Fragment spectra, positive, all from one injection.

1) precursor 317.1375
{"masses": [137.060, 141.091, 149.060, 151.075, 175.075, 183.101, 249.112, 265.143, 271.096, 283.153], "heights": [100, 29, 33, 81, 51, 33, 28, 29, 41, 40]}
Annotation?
Mass differences fit C2H6O to 271.096. Small ions: 141.091 C8H13O2+. No formula scored well. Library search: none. RT 2.3 min.

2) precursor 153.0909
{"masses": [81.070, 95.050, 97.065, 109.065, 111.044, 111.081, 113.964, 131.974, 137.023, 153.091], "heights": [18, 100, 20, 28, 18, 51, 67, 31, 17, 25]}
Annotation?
Likely formula C9H12O2 ([M+H]+, ion C9H13O2+). Estimated probability 0.70. RT 0.7 min.
Peaks:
81.070: C6H9+ loss of C3H4O2
95.050: C6H7O+ loss of C3H6O
97.065: C6H9O+ loss of C3H4O
109.065: C7H9O+ loss of C2H4O
111.044: C6H7O2+ loss of C3H6
111.081: C7H11O+ loss of C2H2O
153.091: C9H13O2+ (precursor)

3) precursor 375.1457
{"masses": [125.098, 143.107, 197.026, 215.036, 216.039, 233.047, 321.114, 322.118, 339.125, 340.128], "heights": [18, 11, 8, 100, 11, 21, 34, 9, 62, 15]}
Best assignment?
Mass differences fit 2 H2O to 339.125, 3 H2O to 321.114. Small ions: 143.107 C8H15O2+. No formula scored well. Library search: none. RT 1.0 min.

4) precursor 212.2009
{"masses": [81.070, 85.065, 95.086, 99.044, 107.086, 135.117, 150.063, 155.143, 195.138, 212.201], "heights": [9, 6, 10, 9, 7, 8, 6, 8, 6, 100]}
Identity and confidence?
Likely formula C13H25NO ([M+H]+, ion C13H26NO+). Estimated probability 0.75. RT 3.7 min.
Peaks:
81.070: C6H9+
85.065: C5H9O+
95.086: C7H11+
107.086: C8H11+
135.117: C10H15+ loss of C3H11NO
155.143: C10H19O+ loss of C3H7N
212.201: C13H26NO+ (precursor)

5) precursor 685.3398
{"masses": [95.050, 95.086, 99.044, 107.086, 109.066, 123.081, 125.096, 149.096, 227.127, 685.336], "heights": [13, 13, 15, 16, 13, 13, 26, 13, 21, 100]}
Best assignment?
Small ions: 149.096 C10H13O+, 107.086 C8H11+, 99.044 C5H7O2+, 95.086 C7H11+, 95.050 C6H7O+. No formula scored well. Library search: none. RT 4.5 min.

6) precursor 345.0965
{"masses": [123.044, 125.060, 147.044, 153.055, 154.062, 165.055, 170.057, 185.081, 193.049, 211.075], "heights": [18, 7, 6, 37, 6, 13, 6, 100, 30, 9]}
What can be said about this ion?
Likely formula C18H16O7 ([M+H]+, ion C18H17O7+). RT 1.7 min.

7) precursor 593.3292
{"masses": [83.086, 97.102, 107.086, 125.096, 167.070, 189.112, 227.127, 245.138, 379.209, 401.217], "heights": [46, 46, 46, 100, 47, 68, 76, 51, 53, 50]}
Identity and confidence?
Small ions: 107.086 C8H11+, 97.102 C7H13+, 83.086 C6H11+. Candidate ion formulas, none certain: C30H50NaO10+, score 0.11. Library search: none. RT 4.2 min.

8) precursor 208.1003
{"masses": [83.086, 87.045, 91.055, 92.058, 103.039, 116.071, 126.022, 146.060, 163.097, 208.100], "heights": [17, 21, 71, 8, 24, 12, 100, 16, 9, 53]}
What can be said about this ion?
[M+H]+ of C8H17NO3S; best candidate, uncertain: CHES, O=S(=O)(O)CCNC1CCCCC1. Likely class: Organic sulfonic acids and derivatives. Estimated probability 0.61. RT 0.6 min.
Chance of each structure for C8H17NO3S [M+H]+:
CHES, O=S(=O)(O)CCNC1CCCCC1, p=61%
something else, p=39%
Peaks:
83.086: C6H11+
87.045: C4H7O2+
91.055: C7H7+
103.039: C4H7O3+
116.071: C5H10NO2+ loss of C3H8OS
126.022: C2H8NO3S+ loss of C6H10
208.100: C8H18NO3S+ (precursor)

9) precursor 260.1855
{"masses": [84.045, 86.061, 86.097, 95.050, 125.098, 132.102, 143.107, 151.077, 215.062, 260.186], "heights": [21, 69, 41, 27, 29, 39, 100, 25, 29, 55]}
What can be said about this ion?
Best ion formula, uncertain: C13H26NO4+. RT 1.3 min.

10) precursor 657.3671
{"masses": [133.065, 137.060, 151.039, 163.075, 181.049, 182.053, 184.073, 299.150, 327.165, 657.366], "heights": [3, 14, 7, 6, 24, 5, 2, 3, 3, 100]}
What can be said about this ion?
Likely HO-PEG14-OH, OCCOCCOCCOCCOCCOCCOCCOCCOCCOCCOCCOCCOCCOCCO (C28H58O15, [M+Na]+). Likely class: Organooxygen compounds. Another ion of the same compound would help confirm this. Estimated probability 0.75. RT 2.6 min.
Peaks:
133.065: C9H9O+
137.060: C8H9O2+
151.039: C8H7O3+
163.075: C10H11O2+
181.049: C9H9O4+
184.073: C9H12O4+•
299.150: C15H23O6+
327.165: C13H27O9+
657.366: C28H58NaO15+ (precursor)

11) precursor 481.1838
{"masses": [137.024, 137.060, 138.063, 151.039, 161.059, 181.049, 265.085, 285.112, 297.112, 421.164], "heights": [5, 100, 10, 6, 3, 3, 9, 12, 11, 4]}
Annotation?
Likely formula C27H28O8 ([M+H]+, ion C27H29O8+). Estimated probability 0.77. RT 2.7 min.
Peaks:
137.024: C7H5O3+
137.060: C8H9O2+
151.039: C8H7O3+
265.085: C17H13O3+
285.112: C17H17O4+
297.112: C18H17O4+
421.164: C25H25O6+ loss of C2H4O2

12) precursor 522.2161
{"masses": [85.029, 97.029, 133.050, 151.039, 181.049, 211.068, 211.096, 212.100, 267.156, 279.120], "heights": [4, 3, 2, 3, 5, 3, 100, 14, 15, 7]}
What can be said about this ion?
Best ion formula, uncertain: C22H36NO13+. Estimated probability 0.53. RT 2.3 min.
Peaks:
85.029: C4H5O2+
181.049: C9H9O4+
211.096: C11H15O4+

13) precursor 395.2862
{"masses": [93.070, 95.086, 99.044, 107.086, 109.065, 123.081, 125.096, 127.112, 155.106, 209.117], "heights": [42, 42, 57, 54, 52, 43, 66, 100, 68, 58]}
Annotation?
Small ions: 155.106 C9H15O2+, 127.112 C8H15O+, 109.065 C7H9O+, 107.086 C8H11+, 99.044 C5H7O2+, 95.086 C7H11+, 93.070 C7H9+. No formula scored well. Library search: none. RT 3.8 min.

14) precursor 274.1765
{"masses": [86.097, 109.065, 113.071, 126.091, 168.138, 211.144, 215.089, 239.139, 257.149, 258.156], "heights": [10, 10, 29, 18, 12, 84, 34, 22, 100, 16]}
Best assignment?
Mass differences fit NH3 to 257.149, H2O + NH3 to 239.139. Small ions: 126.091 C7H12NO+, 113.071 C5H9N2O+, 109.065 C7H9O+, 86.097 C5H12N+. No formula scored well. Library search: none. RT 0.7 min.

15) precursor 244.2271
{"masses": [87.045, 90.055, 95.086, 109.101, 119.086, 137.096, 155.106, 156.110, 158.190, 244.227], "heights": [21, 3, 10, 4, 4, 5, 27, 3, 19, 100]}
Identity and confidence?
Ion formula C14H30NO2+; adduct and structure open. Estimated probability 1.00. RT 3.2 min.
Chance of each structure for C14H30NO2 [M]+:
3-carboxypropyl-dimethyl-octylazanium, CCCCCCCC[N+](C)(C)CCCC(=O)O, p=30%
something else, p=70%
Peaks:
87.045: C4H7O2+
90.055: C3H8NO2+
95.086: C7H11+
109.101: C8H13+
119.086: C9H11+
158.190: C10H24N+ loss of C4H6O2
244.227: C14H30NO2+ (precursor)

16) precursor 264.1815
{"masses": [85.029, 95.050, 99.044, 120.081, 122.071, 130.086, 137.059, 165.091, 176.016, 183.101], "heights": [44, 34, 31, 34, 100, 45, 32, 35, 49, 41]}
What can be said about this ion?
Small ions: 130.086 C6H12NO2+, 122.071 C6H8N3+. No formula scored well. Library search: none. RT 0.6 min.

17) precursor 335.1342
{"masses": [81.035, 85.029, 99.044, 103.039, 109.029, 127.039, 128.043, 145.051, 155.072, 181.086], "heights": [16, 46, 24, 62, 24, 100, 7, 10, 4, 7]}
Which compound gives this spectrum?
Likely formula C14H22O9 ([M+H]+, ion C14H23O9+). Estimated probability 0.75. RT 1.2 min.
Peaks:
85.029: C4H5O2+
99.044: C5H7O2+
103.039: C4H7O3+
109.029: C6H5O2+
127.039: C6H7O3+
181.086: C10H13O3+

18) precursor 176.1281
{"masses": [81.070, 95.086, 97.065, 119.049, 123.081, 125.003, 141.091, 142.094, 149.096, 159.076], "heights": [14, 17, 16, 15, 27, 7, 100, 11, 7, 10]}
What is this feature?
Likely formula C8H14O3 ([M+NH4]+, ion C8H18NO3+). Estimated probability 0.88. RT 1.5 min.
Peaks:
81.070: C6H9+ loss of C2H9NO3
95.086: C7H11+ loss of CH7NO3
97.065: C6H9O+ loss of C2H9NO2
141.091: C8H13O2+ loss of H2O + NH3

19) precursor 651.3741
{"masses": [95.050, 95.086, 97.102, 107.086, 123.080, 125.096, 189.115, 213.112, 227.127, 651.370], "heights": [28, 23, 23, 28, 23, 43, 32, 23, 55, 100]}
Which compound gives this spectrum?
Small ions: 107.086 C8H11+, 97.102 C7H13+, 95.086 C7H11+, 95.050 C6H7O+. No formula scored well. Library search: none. RT 4.2 min.

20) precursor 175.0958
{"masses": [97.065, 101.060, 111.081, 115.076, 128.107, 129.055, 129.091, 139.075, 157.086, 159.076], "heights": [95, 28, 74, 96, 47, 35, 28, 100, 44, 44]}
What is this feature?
Likely formula C8H14O4 ([M+H]+, ion C8H15O4+). Estimated probability 0.76. RT 0.5 min.
Peaks:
97.065: C6H9O+ loss of C2H6O3
101.060: C5H9O2+ loss of C3H6O2
111.081: C7H11O+ loss of CH2O2 + H2O
115.076: C6H11O2+ loss of C2H4O2
129.055: C6H9O3+ loss of C2H6O
129.091: C7H13O2+ loss of CH2O2
139.075: C8H11O2+ loss of 2 H2O
157.086: C8H13O3+ loss of H2O

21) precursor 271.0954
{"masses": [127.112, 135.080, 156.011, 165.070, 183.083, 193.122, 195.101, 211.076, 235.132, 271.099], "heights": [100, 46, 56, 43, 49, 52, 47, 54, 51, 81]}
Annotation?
Mass differences fit C2H4O2 to 211.076. Small ions: 127.112 C8H15O+. No formula scored well. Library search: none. RT 2.3 min.

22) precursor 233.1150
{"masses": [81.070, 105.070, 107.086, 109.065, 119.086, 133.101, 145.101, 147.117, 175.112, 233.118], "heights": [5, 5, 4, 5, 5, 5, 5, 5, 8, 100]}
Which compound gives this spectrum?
Small ions: 147.117 C11H15+, 145.101 C11H13+, 133.101 C10H13+, 119.086 C9H11+, 109.065 C7H9O+, 107.086 C8H11+, 105.070 C8H9+, 81.070 C6H9+. No formula scored well. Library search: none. RT 2.9 min.

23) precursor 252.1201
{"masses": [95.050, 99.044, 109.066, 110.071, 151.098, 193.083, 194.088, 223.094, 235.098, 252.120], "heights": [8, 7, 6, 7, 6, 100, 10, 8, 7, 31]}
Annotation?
Best ion formula, uncertain: C11H19NNaO4+. Another ion of the same compound would help confirm this. Estimated probability 0.86. RT 1.4 min.
Peaks:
99.044: C5H7O2+
193.083: C9H14NaO3+ loss of C2H5NO
223.094: C10H16NaO4+ loss of CH3N
252.120: C11H19NNaO4+ (precursor)

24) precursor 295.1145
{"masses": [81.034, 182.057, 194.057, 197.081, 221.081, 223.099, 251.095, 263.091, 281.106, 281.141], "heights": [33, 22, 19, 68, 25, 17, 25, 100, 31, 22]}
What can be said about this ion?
Small ions: 81.034 C5H5O+. No formula scored well. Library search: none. RT 1.8 min.

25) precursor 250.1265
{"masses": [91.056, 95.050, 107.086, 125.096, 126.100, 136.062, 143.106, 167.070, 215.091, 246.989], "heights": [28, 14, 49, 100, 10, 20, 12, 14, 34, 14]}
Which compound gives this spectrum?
Small ions: 143.106 C8H15O2+, 107.086 C8H11+. No formula scored well. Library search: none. RT 0.7 min.

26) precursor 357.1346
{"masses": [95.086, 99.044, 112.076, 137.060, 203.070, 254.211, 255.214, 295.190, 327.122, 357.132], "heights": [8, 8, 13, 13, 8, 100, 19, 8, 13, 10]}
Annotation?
Small ions: 112.076 C6H10NO+, 99.044 C5H7O2+, 95.086 C7H11+. No formula scored well. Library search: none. RT 3.5 min.

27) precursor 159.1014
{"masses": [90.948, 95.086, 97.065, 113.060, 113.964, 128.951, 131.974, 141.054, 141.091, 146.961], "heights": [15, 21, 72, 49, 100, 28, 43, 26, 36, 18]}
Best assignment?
Likely formula C8H14O3 ([M+H]+, ion C8H15O3+). Much of the strong signal is not assigned to this ion. RT 0.8 min.

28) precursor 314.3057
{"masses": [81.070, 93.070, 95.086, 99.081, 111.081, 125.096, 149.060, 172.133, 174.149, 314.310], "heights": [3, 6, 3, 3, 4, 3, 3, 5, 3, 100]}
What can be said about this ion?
Candidate ion formulas, none certain: C19H40NO2+, score 0.75. The first would be C19H39NO2 as [M+H]+. If C19H40NO2+: fragment formulas: 174.149 C9H20NO2+, 172.133 C9H18NO2+, 111.081 C7H11O+, 99.081 C6H11O+, 95.086 C7H11+, 93.070 C7H9+, 81.070 C6H9+. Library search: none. RT 4.4 min.

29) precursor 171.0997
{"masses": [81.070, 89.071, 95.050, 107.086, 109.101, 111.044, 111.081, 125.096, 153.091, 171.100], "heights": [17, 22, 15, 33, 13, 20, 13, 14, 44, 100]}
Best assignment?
Small ions: 111.044 C6H7O2+, 95.050 C6H7O+. No formula scored well. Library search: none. RT 1.6 min.

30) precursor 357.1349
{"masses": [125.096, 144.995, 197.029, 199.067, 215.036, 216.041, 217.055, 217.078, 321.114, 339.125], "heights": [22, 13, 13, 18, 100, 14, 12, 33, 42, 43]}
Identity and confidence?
Probably not a sample metabolite as such: calcium adduct ion, CaC17H26O4Na+. Estimated probability 0.53. RT 1.0 min.

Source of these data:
Source given for the study: drinking fountain
Instrument: Q Exactive
Preparation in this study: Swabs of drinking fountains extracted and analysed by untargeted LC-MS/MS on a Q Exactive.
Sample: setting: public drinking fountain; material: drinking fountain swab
Data set: Wide MS Course Human Habitat Group 5
Tags: Metabolomics, Meta-metabolimcs
